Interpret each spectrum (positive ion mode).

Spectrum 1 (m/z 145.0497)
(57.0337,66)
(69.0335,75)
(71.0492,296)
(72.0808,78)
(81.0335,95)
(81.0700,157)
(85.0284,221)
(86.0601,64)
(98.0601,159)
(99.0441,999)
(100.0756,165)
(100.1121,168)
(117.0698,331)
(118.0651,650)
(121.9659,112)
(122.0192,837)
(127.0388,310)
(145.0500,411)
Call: Ion formula C6H9O4+; adduct and structure open. Eluted at 1.2 min.

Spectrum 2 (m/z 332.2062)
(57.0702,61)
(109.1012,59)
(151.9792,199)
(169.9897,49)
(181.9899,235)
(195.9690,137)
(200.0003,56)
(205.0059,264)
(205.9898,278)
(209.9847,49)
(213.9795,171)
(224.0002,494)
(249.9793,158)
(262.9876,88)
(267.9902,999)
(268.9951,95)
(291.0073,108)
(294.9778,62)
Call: Tentative composition C16H30NO6+. A better scan would help confirm this. Some main peaks are unassigned, so the spectrum may be mixed. Eluted at 1.3 min.

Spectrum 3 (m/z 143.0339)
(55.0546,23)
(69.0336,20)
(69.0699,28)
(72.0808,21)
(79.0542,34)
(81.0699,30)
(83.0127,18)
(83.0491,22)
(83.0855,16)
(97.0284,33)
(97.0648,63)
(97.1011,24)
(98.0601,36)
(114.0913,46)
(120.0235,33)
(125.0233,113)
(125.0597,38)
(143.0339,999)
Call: C6H7O4+; most likely C6H6O4 as [M+H]+. No structure assigned. Eluted at 1.3 min.

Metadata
Species: Alternaria
MS platform: Q Exactive
Study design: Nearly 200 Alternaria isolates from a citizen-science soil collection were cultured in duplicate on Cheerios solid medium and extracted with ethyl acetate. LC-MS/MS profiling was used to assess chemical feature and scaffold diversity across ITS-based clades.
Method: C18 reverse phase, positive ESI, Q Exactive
Extract: ethyl acetate
Time: 3 weeks
Material: fungal culture extract
Data set: Chemical and Genetic Fungal Diversity
MassIVE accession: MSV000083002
